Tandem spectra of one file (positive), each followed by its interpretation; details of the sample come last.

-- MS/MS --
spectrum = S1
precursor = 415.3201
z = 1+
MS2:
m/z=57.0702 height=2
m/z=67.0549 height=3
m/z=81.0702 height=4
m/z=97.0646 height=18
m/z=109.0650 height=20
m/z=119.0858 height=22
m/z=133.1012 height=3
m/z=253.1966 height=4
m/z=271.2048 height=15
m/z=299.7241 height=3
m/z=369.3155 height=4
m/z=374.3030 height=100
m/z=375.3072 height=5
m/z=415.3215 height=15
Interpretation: Best ion formula, uncertain: C27H43O3+. Some main peaks are unassigned, so the spectrum may be mixed. Observed at 7.5 min.

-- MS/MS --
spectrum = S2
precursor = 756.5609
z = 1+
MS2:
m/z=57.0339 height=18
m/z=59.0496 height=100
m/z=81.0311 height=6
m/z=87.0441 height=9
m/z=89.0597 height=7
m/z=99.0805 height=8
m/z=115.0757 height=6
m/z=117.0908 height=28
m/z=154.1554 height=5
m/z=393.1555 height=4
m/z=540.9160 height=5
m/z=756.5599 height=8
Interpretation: Probably HexCer 34:0;O4, C40H79NO10, as [M+Na]+. Another ion of the same compound would help confirm this. Observed at 9.3 min.
Assigned peaks: m/z 756.5599 C40H79NNaO10+ precursor; m/z 117.0908 C6H13O2+; m/z 115.0757 C6H11O2+; m/z 99.0805 C6H11O+; m/z 87.0441 C4H7O2+; m/z 81.0311 C3H6NaO+; m/z 59.0496 C3H7O+; m/z 57.0339 C3H5O+

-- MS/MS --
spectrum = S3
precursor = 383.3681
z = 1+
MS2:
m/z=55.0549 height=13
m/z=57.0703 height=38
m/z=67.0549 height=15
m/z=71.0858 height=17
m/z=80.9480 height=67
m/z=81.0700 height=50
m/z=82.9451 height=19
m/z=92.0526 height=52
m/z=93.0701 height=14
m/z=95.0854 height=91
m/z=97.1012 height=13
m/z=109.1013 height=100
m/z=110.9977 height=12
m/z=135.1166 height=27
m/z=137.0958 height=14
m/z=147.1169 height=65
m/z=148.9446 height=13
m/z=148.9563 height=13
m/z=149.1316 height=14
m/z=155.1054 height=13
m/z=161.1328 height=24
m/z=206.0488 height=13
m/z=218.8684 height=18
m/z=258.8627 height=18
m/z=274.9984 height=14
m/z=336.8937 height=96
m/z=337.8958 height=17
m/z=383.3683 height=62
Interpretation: Composition C28H47+; not identified further. Likely class: Steroids and steroid derivatives. This scan alone may not settle the call. Observed at 8.7 min.
Possible structures (probability): Campesterol, CC(C)C(C)CCC(C)C1CCC2C3CC=C4CC(O)CCC4(C)C3CCC12C as [M+H-H2O]+ 0.23; 6alpha-hydroxycampestanol, CC(C)C(C)CCC(C)C1CCC2C3CC(O)C4CC(O)CCC4(C)C3CCC12C as [M+H-2H2O]+ 0.03; none of these 0.74
Assigned peaks: m/z 383.3683 C28H47+ precursor; m/z 161.1328 C12H17+; m/z 149.1316 C11H17+; m/z 147.1169 C11H15+; m/z 135.1166 C10H15+; m/z 109.1013 C8H13+; m/z 97.1012 C7H13+; m/z 95.0854 C7H11+; m/z 93.0701 C7H9+; m/z 81.0700 C6H9+; m/z 71.0858 C5H11+; m/z 67.0549 C5H7+; m/z 57.0703 C4H9+; m/z 55.0549 C4H7+

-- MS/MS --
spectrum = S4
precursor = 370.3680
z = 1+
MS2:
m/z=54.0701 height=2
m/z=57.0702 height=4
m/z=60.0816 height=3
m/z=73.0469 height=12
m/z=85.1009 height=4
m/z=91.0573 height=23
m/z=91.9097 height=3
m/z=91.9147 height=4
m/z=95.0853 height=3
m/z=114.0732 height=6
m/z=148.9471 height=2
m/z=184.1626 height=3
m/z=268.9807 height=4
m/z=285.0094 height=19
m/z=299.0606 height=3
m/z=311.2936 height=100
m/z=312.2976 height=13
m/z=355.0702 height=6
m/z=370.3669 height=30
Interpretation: Likely Choline stearate, CCCCCCCCCCCCCCCCCC(=O)OCC[N+](C)(C)C or a close isomer (C23H48NO2, [M]+). Likely class: Organonitrogen compounds. Observed at 9.3 min.
Possible structures for C23H48NO2 [M]+ (probability): Choline stearate, CCCCCCCCCCCCCCCCCC(=O)OCC[N+](C)(C)C 0.73; none of these 0.27
Assigned peaks: m/z 370.3669 C23H48NO2+ precursor; m/z 311.2936 C20H39O2+ (loss of C3H9N)

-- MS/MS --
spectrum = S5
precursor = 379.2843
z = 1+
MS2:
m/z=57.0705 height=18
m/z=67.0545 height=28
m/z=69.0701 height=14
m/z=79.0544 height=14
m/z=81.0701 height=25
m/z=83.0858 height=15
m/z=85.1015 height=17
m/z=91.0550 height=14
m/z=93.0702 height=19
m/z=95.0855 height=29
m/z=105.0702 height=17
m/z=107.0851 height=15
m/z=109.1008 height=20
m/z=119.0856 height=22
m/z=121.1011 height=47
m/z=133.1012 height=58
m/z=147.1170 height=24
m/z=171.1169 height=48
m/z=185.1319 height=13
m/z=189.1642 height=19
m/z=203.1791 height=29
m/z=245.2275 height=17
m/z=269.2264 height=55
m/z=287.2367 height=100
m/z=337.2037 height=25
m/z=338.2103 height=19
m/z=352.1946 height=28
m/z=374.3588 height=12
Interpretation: Ion C23H39O4+, likely [M+H]+ of C23H38O4; structure open. Likely class: Glycerolipids. Observed at 7.4 min.
Assigned peaks: m/z 287.2367 C20H31O+ (loss of C3H8O3); m/z 269.2264 C20H29+; m/z 245.2275 C18H29+; m/z 203.1791 C15H23+; m/z 189.1642 C14H21+; m/z 185.1319 C14H17+; m/z 171.1169 C13H15+; m/z 147.1170 C11H15+; m/z 133.1012 C10H13+; m/z 121.1011 C9H13+; m/z 119.0856 C9H11+; m/z 109.1008 C8H13+; m/z 107.0851 C8H11+; m/z 105.0702 C8H9+; m/z 95.0855 C7H11+; m/z 93.0702 C7H9+; m/z 91.0550 C7H7+; m/z 85.1015 C6H13+; m/z 83.0858 C6H11+; m/z 81.0701 C6H9+; m/z 79.0544 C6H7+; m/z 69.0701 C5H9+; m/z 67.0545 C5H7+; m/z 57.0705 C4H9+

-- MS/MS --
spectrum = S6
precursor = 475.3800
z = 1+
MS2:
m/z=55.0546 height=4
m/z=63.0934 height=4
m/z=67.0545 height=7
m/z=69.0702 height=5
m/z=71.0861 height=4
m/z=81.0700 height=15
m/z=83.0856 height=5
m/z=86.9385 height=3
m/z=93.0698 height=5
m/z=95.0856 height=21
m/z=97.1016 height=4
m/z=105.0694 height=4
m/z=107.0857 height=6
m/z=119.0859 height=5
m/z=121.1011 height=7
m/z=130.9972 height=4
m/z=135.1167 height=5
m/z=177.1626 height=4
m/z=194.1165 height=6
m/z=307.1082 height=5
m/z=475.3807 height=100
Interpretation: Composition C30H51O4+; not identified further. This scan alone may not settle the call. Observed at 8.9 min.
Assigned peaks: m/z 475.3807 C30H51O4+ precursor; m/z 135.1167 C10H15+; m/z 121.1011 C9H13+; m/z 119.0859 C9H11+; m/z 107.0857 C8H11+; m/z 105.0694 C8H9+; m/z 97.1016 C7H13+; m/z 95.0856 C7H11+; m/z 93.0698 C7H9+; m/z 83.0856 C6H11+; m/z 81.0700 C6H9+; m/z 71.0861 C5H11+; m/z 69.0702 C5H9+; m/z 67.0545 C5H7+; m/z 55.0546 C4H7+

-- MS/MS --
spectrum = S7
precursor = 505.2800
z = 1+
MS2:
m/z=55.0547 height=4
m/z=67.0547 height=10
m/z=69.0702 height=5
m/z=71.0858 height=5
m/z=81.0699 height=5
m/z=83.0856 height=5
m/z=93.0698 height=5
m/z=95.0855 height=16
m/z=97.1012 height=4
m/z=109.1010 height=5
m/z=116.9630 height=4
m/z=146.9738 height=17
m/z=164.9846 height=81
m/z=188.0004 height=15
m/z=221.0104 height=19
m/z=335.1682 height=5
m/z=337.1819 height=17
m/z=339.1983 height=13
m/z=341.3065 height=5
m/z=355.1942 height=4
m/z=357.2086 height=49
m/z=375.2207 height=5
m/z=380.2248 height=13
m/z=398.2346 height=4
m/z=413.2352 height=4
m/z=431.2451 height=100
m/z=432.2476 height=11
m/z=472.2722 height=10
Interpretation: By mass alone: 95.0855 C7H11+, 83.0856 C6H11+, 71.0858 C5H11+, 67.0547 C5H7+. No formula scored well. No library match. Observed at 8.5 min.

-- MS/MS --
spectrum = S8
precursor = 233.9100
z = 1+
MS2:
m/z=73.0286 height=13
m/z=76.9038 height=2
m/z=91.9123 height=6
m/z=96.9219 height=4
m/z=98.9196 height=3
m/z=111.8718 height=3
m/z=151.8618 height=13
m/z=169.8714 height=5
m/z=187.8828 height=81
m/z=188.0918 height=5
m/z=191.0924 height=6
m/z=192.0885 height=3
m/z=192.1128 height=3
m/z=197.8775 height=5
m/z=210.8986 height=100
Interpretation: Reads as inorganic or metal-containing ion. Observed at 9.2 min.

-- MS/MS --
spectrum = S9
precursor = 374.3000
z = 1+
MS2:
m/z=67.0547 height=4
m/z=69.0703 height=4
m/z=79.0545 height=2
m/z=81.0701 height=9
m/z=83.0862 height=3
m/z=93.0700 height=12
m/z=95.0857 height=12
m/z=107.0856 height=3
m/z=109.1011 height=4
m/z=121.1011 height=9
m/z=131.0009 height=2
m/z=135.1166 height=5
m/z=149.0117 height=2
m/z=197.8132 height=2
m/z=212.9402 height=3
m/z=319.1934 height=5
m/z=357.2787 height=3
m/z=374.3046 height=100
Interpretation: By mass alone: 135.1166 C10H15+, 121.1011 C9H13+, 109.1011 C8H13+, 107.0856 C8H11+, 95.0857 C7H11+, 93.0700 C7H9+, 83.0862 C6H11+, 81.0701 C6H9+, 79.0545 C6H7+, 69.0703 C5H9+, 67.0547 C5H7+. No formula scored well. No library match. Observed at 7.4 min.

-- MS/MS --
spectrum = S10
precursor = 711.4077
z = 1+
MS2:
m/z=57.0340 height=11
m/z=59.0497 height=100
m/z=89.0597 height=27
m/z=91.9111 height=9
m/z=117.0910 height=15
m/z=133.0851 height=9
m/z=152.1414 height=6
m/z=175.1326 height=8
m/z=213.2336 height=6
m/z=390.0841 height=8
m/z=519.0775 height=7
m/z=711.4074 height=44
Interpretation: By mass alone: 117.0910 C6H13O2+, 89.0597 C4H9O2+, 59.0497 C3H7O+, 57.0340 C3H5O+. Often a marker: 89.0597 (polyethylene glycol unit); isomers are possible. No formula scored well. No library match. Observed at 7.6 min.

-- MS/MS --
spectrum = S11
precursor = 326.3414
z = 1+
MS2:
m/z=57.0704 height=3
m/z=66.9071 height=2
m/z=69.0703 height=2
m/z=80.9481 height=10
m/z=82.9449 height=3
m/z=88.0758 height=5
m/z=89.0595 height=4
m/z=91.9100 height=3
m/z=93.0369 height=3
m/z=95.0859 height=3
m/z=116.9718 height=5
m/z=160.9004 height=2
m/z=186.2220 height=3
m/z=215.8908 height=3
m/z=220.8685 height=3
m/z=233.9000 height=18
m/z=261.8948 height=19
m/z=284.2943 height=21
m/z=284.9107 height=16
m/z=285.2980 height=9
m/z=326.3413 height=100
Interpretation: Best ion formula, uncertain: C21H44NO+. Observed at 9.0 min.

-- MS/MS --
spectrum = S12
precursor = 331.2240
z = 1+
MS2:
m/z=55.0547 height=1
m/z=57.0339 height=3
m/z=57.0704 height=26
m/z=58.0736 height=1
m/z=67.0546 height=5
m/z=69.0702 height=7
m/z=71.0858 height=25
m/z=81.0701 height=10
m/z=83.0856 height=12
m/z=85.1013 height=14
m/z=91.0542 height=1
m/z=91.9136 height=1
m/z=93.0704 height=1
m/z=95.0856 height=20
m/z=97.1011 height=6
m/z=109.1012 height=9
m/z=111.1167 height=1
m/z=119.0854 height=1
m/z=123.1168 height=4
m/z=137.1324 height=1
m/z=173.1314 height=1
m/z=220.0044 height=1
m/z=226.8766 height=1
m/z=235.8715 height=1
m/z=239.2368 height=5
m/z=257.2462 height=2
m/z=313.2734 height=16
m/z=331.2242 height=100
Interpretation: Best ion formula, uncertain: C19H32NaO3+. Observed at 7.6 min.
Assigned peaks: m/z 331.2242 C19H32NaO3+ precursor; m/z 239.2368 C16H31O+ (loss of C3HNaO2); m/z 137.1324 C10H17+; m/z 123.1168 C9H15+; m/z 109.1012 C8H13+; m/z 97.1011 C7H13+; m/z 95.0856 C7H11+; m/z 91.0542 C7H7+; m/z 85.1013 C6H13+; m/z 83.0856 C6H11+; m/z 81.0701 C6H9+; m/z 71.0858 C5H11+; m/z 69.0702 C5H9+; m/z 67.0546 C5H7+; m/z 57.0704 C4H9+; m/z 57.0339 C3H5O+; m/z 55.0547 C4H7+

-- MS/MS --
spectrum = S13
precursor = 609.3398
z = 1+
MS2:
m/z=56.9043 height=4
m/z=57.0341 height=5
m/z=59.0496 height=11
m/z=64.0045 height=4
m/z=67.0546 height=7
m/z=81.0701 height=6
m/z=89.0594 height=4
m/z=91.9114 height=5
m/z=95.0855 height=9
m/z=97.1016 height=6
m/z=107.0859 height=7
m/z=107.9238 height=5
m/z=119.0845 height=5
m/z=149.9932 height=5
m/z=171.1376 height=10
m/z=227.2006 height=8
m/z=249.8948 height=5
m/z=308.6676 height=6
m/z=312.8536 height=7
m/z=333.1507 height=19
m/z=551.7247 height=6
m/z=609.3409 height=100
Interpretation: Best ion formula, uncertain: C34H50NaO8+. Observed at 9.0 min.
Assigned peaks: m/z 609.3409 C34H50NaO8+ precursor; m/z 333.1507 C13H26NaO8+; m/z 227.2006 C14H27O2+; m/z 171.1376 C10H19O2+; m/z 149.9932 C5H3NaO4+•; m/z 107.0859 C8H11+; m/z 97.1016 C7H13+; m/z 95.0855 C7H11+; m/z 81.0701 C6H9+; m/z 67.0546 C5H7+; m/z 59.0496 C3H7O+; m/z 57.0341 C3H5O+

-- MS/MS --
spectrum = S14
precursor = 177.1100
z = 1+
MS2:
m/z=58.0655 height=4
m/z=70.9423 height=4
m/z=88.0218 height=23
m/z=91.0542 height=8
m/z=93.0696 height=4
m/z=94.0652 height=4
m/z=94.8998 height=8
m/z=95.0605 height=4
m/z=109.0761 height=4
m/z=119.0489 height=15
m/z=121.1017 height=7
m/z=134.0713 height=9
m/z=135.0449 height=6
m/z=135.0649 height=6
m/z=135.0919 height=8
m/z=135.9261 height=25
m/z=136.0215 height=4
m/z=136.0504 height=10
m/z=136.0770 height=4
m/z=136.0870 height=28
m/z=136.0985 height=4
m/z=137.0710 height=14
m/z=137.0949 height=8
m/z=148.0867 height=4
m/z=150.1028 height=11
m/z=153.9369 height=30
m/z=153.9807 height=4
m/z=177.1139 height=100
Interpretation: By mass alone: 109.0761 C6H9N2+, 95.0605 C5H7N2+, 94.0652 C6H8N+, 58.0655 C3H8N+. No formula scored well. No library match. Observed at 8.6 min.

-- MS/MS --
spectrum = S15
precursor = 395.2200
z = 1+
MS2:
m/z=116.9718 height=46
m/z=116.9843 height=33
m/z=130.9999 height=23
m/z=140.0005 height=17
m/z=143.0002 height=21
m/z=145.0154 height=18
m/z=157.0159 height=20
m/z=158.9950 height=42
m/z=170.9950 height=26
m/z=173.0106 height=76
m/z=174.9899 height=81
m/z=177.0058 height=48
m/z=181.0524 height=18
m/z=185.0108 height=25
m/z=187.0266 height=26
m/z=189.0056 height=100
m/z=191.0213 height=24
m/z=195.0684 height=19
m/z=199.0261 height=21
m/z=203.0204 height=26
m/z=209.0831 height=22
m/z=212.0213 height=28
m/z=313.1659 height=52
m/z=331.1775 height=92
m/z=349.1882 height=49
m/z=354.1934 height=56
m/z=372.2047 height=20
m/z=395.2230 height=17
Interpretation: No formula scored well. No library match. Observed at 8.2 min.

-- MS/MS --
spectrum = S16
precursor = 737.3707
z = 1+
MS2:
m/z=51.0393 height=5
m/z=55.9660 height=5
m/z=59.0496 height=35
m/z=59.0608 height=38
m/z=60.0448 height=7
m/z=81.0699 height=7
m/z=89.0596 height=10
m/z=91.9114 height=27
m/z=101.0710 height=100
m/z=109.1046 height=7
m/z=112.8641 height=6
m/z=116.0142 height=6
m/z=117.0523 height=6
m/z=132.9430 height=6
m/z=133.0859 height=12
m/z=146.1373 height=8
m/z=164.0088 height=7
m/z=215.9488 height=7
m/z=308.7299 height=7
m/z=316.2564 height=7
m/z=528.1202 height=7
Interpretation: By mass alone: 133.0859 C6H13O3+, 101.0710 C4H9N2O+, 89.0596 C4H9O2+, 81.0699 C6H9+, 60.0448 C2H6NO+, 59.0608 C2H7N2+, 59.0496 C3H7O+. No formula scored well. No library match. Observed at 8.2 min.

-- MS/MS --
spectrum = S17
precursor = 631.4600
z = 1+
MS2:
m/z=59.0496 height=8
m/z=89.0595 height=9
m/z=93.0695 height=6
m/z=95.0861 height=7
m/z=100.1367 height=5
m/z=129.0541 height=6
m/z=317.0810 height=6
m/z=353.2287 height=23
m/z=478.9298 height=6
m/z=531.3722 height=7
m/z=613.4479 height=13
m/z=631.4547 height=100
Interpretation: Best ion formula, uncertain: C38H63O7+. This scan alone may not settle the call. Observed at 8.2 min.
Assigned peaks: m/z 631.4547 C38H63O7+ precursor; m/z 613.4479 C38H61O6+ (loss of H2O); m/z 129.0541 C6H9O3+; m/z 95.0861 C7H11+; m/z 93.0695 C7H9+; m/z 59.0496 C3H7O+

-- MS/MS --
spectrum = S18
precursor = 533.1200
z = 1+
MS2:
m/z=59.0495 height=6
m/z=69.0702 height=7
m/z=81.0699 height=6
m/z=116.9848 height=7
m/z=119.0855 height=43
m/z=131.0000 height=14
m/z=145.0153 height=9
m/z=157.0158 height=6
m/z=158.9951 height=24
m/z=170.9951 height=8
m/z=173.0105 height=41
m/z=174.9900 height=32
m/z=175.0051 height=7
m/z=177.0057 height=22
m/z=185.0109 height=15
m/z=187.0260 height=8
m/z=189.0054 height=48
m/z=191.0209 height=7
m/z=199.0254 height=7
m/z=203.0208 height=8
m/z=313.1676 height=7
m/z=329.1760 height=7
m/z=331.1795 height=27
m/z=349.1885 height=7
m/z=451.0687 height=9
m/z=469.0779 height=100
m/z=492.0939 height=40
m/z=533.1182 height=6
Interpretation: By mass alone: 119.0855 C9H11+, 81.0699 C6H9+, 69.0702 C5H9+, 59.0495 C3H7O+. No formula scored well. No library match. Observed at 8.3 min.

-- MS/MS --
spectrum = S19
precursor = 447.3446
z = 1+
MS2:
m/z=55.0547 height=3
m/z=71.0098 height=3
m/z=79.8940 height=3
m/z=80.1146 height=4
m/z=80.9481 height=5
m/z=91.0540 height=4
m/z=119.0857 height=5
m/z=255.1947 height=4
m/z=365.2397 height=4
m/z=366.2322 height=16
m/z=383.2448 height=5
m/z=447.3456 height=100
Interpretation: By mass alone: 119.0857 C9H11+, 91.0540 C7H7+, 55.0547 C4H7+. Often a marker: 91.0540 (benzyl or tropylium); isomers are possible. No formula scored well. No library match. Observed at 7.9 min.

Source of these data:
Species: Mus musculus
MS platform: Q Exactive
Method: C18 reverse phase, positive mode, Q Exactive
Strain: C57BL/6N
Treatment: sleep deprivation
Material: serum
Extract: methanol-water (4:1)
Study: ONR Primary - plasma
